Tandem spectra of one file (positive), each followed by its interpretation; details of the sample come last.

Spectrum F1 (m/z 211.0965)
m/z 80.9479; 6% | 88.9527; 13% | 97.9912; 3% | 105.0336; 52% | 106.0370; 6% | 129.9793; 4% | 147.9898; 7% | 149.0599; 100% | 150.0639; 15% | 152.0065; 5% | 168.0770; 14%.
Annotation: [M+H]+ of C11H14O4; best candidate, uncertain: 2-(2-Hydroxyethoxy)ethyl benzoate, O=C(OCCOCCO)c1ccccc1. Class: Benzene and substituted derivatives. Estimated probability 0.57. RT 3.0 min.
Ranked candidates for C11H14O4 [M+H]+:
  2-(2-Hydroxyethoxy)ethyl benzoate, O=C(OCCOCCO)c1ccccc1 0.57
  none of these 0.43
Peaks:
  149.0599 C9H9O2+ (loss of C2H6O2)
  105.0336 C7H5O+ (loss of C4H10O3)

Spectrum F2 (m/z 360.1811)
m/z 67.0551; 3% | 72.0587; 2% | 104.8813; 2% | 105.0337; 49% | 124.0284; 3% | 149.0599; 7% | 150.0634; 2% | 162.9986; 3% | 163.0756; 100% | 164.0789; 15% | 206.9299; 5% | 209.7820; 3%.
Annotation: [M+NH4]+ of C20H22O5; best candidate, uncertain: Di(propylene glycol) dibenzoate, CC(COCC(C)OC(=O)c1ccccc1)OC(=O)c1ccccc1. Class: Benzene and substituted derivatives. Estimated probability 0.62. RT 3.0 min.
Ranked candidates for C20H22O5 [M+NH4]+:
  Di(propylene glycol) dibenzoate, CC(COCC(C)OC(=O)c1ccccc1)OC(=O)c1ccccc1 0.62
  2-(2-benzoyloxypropoxy)propyl benzoate, CC(COC(=O)c1ccccc1)OCC(C)OC(=O)c1ccccc1 0.14
  2-(1-benzoyloxypropan-2-yloxy)propyl benzoate, CC(COC(=O)c1ccccc1)OC(C)COC(=O)c1ccccc1 0.06
  3-(3-benzoyloxypropoxy)propyl benzoate, O=C(OCCCOCCCOC(=O)c1ccccc1)c1ccccc1 0.04
  none of these 0.14
Peaks:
  163.0756 C10H11O2+ (loss of C10H15NO3)
  149.0599 C9H9O2+
  105.0337 C7H5O+

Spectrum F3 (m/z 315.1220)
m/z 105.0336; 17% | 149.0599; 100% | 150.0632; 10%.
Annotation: Likely Diethylene glycol dibenzoate, O=C(OCCOCCOC(=O)c1ccccc1)c1ccccc1 (C18H18O5, [M+H]+). Estimated probability 0.84. RT 3.1 min.
Ranked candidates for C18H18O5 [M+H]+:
  Diethylene glycol dibenzoate, O=C(OCCOCCOC(=O)c1ccccc1)c1ccccc1 0.84
  none of these 0.16
Peaks:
  149.0599 C9H9O2+ (*CCOC(=O)c1ccccc1)
  105.0336 C7H5O+ benzoyl

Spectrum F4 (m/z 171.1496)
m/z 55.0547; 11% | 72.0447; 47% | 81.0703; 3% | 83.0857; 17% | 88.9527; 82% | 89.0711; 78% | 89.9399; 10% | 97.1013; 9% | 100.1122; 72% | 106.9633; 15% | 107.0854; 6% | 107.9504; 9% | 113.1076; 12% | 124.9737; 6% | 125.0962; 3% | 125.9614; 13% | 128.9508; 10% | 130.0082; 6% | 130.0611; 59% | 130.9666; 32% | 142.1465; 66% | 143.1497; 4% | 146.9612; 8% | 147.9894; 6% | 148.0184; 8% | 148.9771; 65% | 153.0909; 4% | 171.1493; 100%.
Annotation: Ion C9H19N2O+, likely [M+H]+ of C9H18N2O; structure open. Estimated probability 0.89. RT 2.9 min.
Ranked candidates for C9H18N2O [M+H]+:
  3-Cyclohexyl-1,1-dimethylurea, CN(C)C(=O)NC1CCCCC1 0.32
  1-Cyclohexyl-3-ethylurea, CCNC(=O)NC1CCCCC1 0.04
  none of these 0.64
Peaks:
  171.1493 C9H19N2O+ (precursor)
  113.1076 C6H13N2+ (loss of C3H6O)
  107.0854 C8H11+ (loss of CH8N2O)
  100.1122 C6H14N+ (loss of C3H5NO)
  97.1013 C7H13+ (loss of C2H6N2O)
  89.0711 C3H9N2O+ (loss of C6H10)
  83.0857 C6H11+ (loss of C3H8N2O)
  72.0447 C3H6NO+ (loss of C6H13N)
  55.0547 C4H7+ (loss of C5H12N2O)

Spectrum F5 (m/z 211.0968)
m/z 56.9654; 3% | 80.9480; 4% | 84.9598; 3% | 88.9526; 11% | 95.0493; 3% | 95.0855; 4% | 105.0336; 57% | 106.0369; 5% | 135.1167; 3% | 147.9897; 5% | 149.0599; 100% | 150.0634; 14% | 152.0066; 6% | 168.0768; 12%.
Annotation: [M+H]+ of C11H14O4; best candidate, uncertain: 2-(2-Hydroxyethoxy)ethyl benzoate, O=C(OCCOCCO)c1ccccc1. Class: Benzene and substituted derivatives. Estimated probability 0.57. RT 2.7 min.
Ranked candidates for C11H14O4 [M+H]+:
  2-(2-Hydroxyethoxy)ethyl benzoate, O=C(OCCOCCO)c1ccccc1 0.57
  none of these 0.43
Peaks:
  149.0599 C9H9O2+ (loss of C2H6O2)
  105.0336 C7H5O+ (loss of C4H10O3)

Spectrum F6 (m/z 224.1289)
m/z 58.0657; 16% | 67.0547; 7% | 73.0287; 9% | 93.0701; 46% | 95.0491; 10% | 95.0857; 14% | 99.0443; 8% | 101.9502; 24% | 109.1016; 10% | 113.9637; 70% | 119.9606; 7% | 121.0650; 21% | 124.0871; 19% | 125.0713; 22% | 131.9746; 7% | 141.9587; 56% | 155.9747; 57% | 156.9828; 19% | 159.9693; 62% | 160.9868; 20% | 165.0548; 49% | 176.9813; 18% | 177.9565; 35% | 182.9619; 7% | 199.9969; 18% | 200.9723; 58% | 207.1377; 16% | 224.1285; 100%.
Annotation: Composition C12H18NO3+; not identified further. This scan alone may not settle the call. Much of the strong signal is not assigned to this ion. RT 3.0 min.

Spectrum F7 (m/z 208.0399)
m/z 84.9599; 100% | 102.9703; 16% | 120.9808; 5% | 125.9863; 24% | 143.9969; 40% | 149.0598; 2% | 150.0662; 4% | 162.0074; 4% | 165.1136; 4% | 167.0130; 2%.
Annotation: Reads as calcium adduct ion (CaC7H10N3O2+). Estimated probability 0.80. RT 2.7 min.

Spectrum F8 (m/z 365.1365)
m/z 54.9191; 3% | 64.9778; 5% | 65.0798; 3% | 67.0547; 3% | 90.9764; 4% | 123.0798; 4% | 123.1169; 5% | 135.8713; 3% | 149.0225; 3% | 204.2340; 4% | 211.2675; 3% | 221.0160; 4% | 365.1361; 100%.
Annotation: Best ion formula, uncertain: C20H22NaO5+. This scan alone may not settle the call. RT 2.7 min.

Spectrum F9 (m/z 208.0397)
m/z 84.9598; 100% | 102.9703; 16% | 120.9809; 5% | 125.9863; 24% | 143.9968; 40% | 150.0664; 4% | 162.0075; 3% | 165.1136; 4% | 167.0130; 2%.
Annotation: Reads as calcium adduct ion (CaC7H10N3O2+). Estimated probability 0.80. RT 2.9 min.

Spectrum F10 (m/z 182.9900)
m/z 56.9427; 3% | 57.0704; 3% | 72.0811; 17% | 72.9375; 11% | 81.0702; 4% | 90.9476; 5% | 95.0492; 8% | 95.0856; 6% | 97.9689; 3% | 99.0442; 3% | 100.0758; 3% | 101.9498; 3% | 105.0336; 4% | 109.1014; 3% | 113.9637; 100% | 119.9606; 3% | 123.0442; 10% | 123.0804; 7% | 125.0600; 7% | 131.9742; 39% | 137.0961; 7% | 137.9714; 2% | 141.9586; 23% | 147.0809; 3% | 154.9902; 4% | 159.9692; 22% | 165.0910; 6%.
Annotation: Reads as inorganic or metal-containing ion. This scan alone may not settle the call. Estimated probability 0.78. RT 2.7 min.

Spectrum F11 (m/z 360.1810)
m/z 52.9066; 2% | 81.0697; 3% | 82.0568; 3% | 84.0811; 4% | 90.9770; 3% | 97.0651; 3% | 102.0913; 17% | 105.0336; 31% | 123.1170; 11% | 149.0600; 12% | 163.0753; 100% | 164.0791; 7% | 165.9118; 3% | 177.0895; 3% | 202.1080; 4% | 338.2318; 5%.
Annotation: [M+NH4]+ of C20H22O5; best candidate, uncertain: Di(propylene glycol) dibenzoate, CC(COCC(C)OC(=O)c1ccccc1)OC(=O)c1ccccc1. Class: Benzene and substituted derivatives. Estimated probability 0.60. RT 2.9 min.
Ranked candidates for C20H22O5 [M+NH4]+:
  Di(propylene glycol) dibenzoate, CC(COCC(C)OC(=O)c1ccccc1)OC(=O)c1ccccc1 0.60
  2-(2-benzoyloxypropoxy)propyl benzoate, CC(COC(=O)c1ccccc1)OCC(C)OC(=O)c1ccccc1 0.14
  2-(1-benzoyloxypropan-2-yloxy)propyl benzoate, CC(COC(=O)c1ccccc1)OC(C)COC(=O)c1ccccc1 0.06
  3-(3-benzoyloxypropoxy)propyl benzoate, O=C(OCCCOCCCOC(=O)c1ccccc1)c1ccccc1 0.04
  none of these 0.16
Peaks:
  163.0753 C10H11O2+ (loss of C10H15NO3)
  149.0600 C9H9O2+
  123.1170 C9H15+
  105.0336 C7H5O+

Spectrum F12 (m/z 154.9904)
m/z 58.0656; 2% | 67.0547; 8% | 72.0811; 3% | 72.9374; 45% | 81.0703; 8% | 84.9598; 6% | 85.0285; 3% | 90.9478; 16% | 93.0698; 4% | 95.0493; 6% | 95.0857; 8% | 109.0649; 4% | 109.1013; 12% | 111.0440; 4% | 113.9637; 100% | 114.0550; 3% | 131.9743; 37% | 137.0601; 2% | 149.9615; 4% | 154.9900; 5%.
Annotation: Reads as iron adduct ion (FeC4H7N2O+). Estimated probability 0.96. RT 2.7 min.

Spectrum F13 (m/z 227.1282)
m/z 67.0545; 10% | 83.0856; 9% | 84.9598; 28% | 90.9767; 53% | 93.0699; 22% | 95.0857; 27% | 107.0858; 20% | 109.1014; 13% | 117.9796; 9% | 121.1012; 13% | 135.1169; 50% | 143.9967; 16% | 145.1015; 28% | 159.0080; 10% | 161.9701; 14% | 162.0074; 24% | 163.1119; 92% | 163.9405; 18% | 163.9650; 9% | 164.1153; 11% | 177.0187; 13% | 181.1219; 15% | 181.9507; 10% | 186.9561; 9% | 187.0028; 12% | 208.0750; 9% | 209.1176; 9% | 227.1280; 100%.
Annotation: Ion C12H19O4+, likely [M+H]+ of C12H18O4; structure open. Estimated probability 0.83. RT 2.7 min.
Peaks:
  227.1280 C12H19O4+ (precursor)
  209.1176 C12H17O3+ (loss of H2O)
  181.1219 C11H17O2+ (loss of CH2O2)
  163.1119 C11H15O+ (loss of CH2O2 + H2O)
  145.1015 C11H13+ (loss of CH6O4)
  135.1169 C10H15+ (loss of C2H4O4)
  121.1012 C9H13+ (loss of C3H6O4)
  109.1014 C8H13+ (loss of C4H6O4)
  107.0858 C8H11+ (loss of C4H8O4)
  95.0857 C7H11+ (loss of C5H8O4)
  93.0699 C7H9+ (loss of C5H10O4)
  83.0856 C6H11+ (loss of C6H8O4)
  67.0545 C5H7+ (loss of C7H12O4)

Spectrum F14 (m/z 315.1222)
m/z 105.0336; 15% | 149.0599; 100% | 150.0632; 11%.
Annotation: Likely Diethylene glycol dibenzoate, O=C(OCCOCCOC(=O)c1ccccc1)c1ccccc1 (C18H18O5, [M+H]+). Estimated probability 0.84. RT 2.9 min.
Ranked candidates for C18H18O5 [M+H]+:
  Diethylene glycol dibenzoate, O=C(OCCOCCOC(=O)c1ccccc1)c1ccccc1 0.84
  none of these 0.16
Peaks:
  149.0599 C9H9O2+ (*CCOC(=O)c1ccccc1)
  105.0336 C7H5O+ benzoyl

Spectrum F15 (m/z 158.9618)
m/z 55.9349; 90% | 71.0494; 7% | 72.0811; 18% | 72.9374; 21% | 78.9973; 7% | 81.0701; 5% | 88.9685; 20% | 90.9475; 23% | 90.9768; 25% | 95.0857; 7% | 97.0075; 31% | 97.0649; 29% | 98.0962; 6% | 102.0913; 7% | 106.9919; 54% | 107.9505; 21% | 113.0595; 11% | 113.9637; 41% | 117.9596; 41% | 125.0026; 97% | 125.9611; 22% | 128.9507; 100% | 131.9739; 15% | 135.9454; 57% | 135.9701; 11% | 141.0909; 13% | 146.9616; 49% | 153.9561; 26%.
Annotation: Reads as inorganic or metal-containing ion. Estimated probability 0.80. RT 2.8 min.

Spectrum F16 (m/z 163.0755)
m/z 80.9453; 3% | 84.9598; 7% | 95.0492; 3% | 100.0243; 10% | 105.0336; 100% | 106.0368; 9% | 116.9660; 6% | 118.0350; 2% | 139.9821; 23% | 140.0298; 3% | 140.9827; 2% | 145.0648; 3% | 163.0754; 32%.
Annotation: Composition C10H11O2+; not identified further. This scan alone may not settle the call. Estimated probability 0.92. RT 2.8 min.
Ranked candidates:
  3-hydroxypropyl benzoate, O=C(OCCCO)c1ccccc1 as [M+H-H2O]+ 0.04
  Benzoylacetone, CC(=O)CC(=O)c1ccccc1 as [M+H]+ 0.04
  Allyl benzoate, C=CCOC(=O)c1ccccc1 as [M+H]+ 0.03
  none of these 0.89
Peaks:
  163.0754 C10H11O2+ (precursor)
  105.0336 C7H5O+ (loss of C3H6O)

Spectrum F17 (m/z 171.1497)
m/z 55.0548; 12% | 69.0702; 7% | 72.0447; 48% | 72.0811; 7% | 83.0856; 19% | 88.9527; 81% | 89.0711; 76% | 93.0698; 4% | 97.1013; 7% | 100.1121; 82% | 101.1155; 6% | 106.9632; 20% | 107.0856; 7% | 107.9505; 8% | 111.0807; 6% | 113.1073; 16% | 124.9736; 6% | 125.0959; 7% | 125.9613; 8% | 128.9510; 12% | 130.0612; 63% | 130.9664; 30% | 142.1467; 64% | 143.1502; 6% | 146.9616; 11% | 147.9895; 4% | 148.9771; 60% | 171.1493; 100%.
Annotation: Ion C9H19N2O+, likely [M+H]+ of C9H18N2O; structure open. Estimated probability 0.89. RT 3.1 min.
Ranked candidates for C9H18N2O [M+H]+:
  3-Cyclohexyl-1,1-dimethylurea, CN(C)C(=O)NC1CCCCC1 0.32
  1-Cyclohexyl-3-ethylurea, CCNC(=O)NC1CCCCC1 0.04
  none of these 0.64
Peaks:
  171.1493 C9H19N2O+ (precursor)
  125.0959 C8H13O+ (loss of CH6N2)
  113.1073 C6H13N2+ (loss of C3H6O)
  111.0807 C7H11O+ (loss of C2H8N2)
  107.0856 C8H11+ (loss of CH8N2O)
  100.1121 C6H14N+ (loss of C3H5NO)
  97.1013 C7H13+ (loss of C2H6N2O)
  93.0698 C7H9+ (loss of C2H10N2O)
  89.0711 C3H9N2O+ (loss of C6H10)
  83.0856 C6H11+ (loss of C3H8N2O)
  72.0811 C4H10N+ (loss of C5H9NO)
  72.0447 C3H6NO+ (loss of C6H13N)
  69.0702 C5H9+ (loss of C4H10N2O)
  55.0548 C4H7+ (loss of C5H12N2O)

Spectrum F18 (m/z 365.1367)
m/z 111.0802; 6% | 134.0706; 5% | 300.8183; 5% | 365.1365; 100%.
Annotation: Best ion formula, uncertain: C20H22NaO5+. This scan alone may not settle the call. Estimated probability 0.75. RT 2.9 min.
Peaks:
  365.1365 C20H22NaO5+ (precursor)
  111.0802 C7H11O+

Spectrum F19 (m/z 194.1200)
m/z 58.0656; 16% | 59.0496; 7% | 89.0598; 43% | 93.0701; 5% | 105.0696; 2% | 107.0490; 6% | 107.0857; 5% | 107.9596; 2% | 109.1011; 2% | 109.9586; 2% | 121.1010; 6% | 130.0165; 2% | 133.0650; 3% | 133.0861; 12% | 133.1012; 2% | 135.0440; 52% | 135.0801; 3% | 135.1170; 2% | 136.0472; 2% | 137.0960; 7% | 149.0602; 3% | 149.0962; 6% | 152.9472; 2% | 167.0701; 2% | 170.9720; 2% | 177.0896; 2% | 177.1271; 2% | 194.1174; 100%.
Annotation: Ion C11H16NO2+, likely [M+H]+ of C11H15NO2; structure open. Estimated probability 0.84. RT 2.8 min.
Peaks:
  194.1174 C11H16NO2+ (precursor)
  149.0962 C10H13O+ (loss of CH3NO)
  149.0602 C9H9O2+ (loss of C2H7N)
  137.0960 C9H13O+ (loss of C2H3NO)
  135.1170 C10H15+ (loss of CHNO2)
  135.0801 C9H11O+ (loss of C2H5NO)
  135.0440 C8H7O2+ (loss of C3H9N)
  133.1012 C10H13+ (loss of CH3NO2)
  133.0650 C9H9O+ (loss of C2H7NO)
  121.1010 C9H13+ (loss of C2H3NO2)
  109.1011 C8H13+ (loss of C3H3NO2)
  107.0857 C8H11+ (loss of C3H5NO2)
  107.0490 C7H7O+ (loss of C4H9NO)
  105.0696 C8H9+ (loss of C3H7NO2)
  93.0701 C7H9+ (loss of C4H7NO2)
  59.0496 C3H7O+ (loss of C8H9NO)
  58.0656 C3H8N+ (loss of C8H8O2)

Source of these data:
MS platform: Q Exactive
Run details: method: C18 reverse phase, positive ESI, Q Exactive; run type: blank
